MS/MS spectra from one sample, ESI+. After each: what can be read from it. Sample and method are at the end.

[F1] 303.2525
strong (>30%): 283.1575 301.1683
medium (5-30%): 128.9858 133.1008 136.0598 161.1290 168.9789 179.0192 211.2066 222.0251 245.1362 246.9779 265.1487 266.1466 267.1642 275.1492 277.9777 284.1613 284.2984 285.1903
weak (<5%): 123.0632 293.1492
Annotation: Composition C17H35O4+; not identified further. A better scan would help confirm this. Much of the strong signal is not assigned to this ion. tR 429 s.

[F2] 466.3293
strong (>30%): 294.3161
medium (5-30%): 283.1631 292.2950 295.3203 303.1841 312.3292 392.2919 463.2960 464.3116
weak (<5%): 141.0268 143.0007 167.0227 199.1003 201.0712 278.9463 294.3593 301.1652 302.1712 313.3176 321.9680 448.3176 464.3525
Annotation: A weak lead: LPE O-18:1, C23H48NO6P, [M+H]+. A better scan would help confirm this. tR 437 s.
Annotated peaks: 294.3161 = C20H40N+ (C3H9O6P lost); 392.2919 = C20H43NO4P+ (C3H6O2 lost)

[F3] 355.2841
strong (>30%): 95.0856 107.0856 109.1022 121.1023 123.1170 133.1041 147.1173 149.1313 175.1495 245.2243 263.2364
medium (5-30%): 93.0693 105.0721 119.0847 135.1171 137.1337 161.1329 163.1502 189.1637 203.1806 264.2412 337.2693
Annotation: Composition C21H39O4+; not identified further. A better scan would help confirm this. tR 458 s.

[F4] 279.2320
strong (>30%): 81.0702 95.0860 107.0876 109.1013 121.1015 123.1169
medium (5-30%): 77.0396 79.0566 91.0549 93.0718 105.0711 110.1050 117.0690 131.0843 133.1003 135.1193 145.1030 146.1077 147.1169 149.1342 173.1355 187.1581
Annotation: Composition C18H31O2+; not identified further. A better scan would help confirm this. tR 461 s.
Annotated peaks: 81.0702 = C6H9+ (C12H22O2 lost); 91.0549 = C7H7+ (C11H24O2 lost); 95.0860 = C7H11+ (C11H20O2 lost); 109.1013 = C8H13+ (C10H18O2 lost); 117.0690 = C9H9+ (C9H22O2 lost); 121.1015 = C9H13+ (C9H18O2 lost); 123.1169 = C9H15+ (C9H16O2 lost); 133.1003 = C10H13+ (C8H18O2 lost); 147.1169 = C11H15+ (C7H16O2 lost)

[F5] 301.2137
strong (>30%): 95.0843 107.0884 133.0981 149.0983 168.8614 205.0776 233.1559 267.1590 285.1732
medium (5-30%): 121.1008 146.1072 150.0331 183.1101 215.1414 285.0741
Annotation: Tentative composition C18H30NaO2+. A better scan would help confirm this. Much of the strong signal is not assigned to this ion. tR 463 s.

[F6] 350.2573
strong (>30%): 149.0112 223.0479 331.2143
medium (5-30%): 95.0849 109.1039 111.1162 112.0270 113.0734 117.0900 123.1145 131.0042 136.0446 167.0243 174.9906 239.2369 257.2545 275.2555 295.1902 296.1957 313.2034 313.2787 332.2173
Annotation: Low-mass fragments fit 111.1162 C8H15+, 95.0849 C7H11+. tR 476 s.

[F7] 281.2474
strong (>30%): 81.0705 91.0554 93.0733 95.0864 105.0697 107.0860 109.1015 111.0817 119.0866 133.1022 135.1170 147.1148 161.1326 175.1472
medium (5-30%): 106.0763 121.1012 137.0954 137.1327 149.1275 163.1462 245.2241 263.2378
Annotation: Composition C18H33O2+; not identified further. A better scan would help confirm this. tR 485 s.

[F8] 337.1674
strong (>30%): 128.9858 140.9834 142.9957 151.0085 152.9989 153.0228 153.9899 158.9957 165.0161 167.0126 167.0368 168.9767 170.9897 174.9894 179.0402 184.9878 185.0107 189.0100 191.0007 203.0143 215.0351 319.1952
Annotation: Likely metal adduct ion. A better scan would help confirm this. tR 490 s.

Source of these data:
Source: Homo sapiens
Instrument: maXis
Run details: extract: methanol-water (4:1); material: breast milk; method: positive ESI, C18 RP-UPLC, maXis Impact, 10 uL injection; clinical group: healthy
